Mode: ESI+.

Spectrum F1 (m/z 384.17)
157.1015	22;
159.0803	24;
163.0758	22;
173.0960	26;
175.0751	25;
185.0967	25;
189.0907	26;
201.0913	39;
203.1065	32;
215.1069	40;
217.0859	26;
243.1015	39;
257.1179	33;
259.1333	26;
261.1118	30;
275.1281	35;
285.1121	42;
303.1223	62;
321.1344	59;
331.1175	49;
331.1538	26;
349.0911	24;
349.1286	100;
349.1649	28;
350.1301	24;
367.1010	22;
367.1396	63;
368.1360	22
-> Probably not a sample metabolite as such: calcium adduct ion, CaC18H29N2O3Na+. Confidence 0.63. Retention 238 s.

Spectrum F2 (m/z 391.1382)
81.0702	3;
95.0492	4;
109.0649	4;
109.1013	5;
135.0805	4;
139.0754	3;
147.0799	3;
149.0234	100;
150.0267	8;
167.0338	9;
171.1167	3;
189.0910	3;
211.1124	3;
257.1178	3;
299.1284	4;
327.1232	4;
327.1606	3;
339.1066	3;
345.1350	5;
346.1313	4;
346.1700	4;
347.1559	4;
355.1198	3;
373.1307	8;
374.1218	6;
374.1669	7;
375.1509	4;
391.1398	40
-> No confident match or formula. Retention 242 s.

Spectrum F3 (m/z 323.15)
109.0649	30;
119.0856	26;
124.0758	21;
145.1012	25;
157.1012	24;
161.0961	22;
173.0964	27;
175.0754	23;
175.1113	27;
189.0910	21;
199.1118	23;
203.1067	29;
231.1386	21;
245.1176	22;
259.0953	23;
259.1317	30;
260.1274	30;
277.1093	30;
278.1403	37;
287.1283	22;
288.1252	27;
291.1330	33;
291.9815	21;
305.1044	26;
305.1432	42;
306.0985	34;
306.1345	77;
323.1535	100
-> Probably not a sample metabolite as such: calcium adduct ion, CaC14H25N3O3+. Confidence 0.55. Retention 240 s.

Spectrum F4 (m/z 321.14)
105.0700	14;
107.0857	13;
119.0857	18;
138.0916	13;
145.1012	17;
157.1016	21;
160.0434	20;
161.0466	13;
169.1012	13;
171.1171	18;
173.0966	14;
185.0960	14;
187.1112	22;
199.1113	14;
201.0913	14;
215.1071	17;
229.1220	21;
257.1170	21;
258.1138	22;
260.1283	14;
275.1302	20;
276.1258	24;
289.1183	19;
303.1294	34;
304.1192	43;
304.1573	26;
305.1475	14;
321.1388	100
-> Reads as metal adduct ion. Confidence 0.56. Retention 235 s.

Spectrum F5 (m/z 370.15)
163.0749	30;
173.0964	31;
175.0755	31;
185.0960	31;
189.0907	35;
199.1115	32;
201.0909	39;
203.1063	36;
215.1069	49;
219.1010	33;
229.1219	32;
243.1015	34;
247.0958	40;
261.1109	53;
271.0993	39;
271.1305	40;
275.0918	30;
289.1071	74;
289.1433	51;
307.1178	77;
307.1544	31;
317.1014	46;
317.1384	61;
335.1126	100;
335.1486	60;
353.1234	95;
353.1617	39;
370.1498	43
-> Unassigned. Retention 236 s.

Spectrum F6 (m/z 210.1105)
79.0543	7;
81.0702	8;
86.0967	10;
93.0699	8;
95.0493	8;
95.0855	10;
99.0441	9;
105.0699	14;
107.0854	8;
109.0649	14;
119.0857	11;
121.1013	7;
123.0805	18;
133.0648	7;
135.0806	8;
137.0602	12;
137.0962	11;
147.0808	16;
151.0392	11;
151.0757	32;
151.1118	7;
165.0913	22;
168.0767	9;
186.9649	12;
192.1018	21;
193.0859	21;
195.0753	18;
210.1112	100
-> Small ions: 107.0854 C8H11+, 105.0699 C8H9+, 95.0855 C7H11+, 86.0967 C5H12N+, 81.0702 C6H9+. Possible markers: 86.0967 (leucine or isoleucine immonium). Retention 237 s.

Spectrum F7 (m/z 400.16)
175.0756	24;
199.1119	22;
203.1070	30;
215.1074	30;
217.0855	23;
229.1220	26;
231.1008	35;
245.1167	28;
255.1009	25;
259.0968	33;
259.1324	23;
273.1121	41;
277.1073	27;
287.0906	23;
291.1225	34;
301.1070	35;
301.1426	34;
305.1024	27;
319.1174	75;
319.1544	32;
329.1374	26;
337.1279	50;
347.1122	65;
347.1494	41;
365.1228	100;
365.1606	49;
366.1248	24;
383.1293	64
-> No confident match or formula. Retention 237 s.

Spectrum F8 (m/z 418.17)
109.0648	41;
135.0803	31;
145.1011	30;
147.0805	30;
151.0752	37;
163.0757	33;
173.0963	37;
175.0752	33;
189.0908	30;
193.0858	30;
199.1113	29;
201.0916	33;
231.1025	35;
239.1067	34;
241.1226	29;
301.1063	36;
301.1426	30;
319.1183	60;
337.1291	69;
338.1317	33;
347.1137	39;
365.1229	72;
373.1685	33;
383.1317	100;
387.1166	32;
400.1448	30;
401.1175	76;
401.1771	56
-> Small ions: 145.1011 C11H13+. Retention 240 s.

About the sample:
Source given for the study: environmental samples
Instrument: Q Exactive
Preparation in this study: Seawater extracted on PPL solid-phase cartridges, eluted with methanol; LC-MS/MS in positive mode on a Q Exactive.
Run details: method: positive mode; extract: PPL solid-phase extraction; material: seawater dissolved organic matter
Project: Marine DOM Hawaii K-Bay Survey
Tags: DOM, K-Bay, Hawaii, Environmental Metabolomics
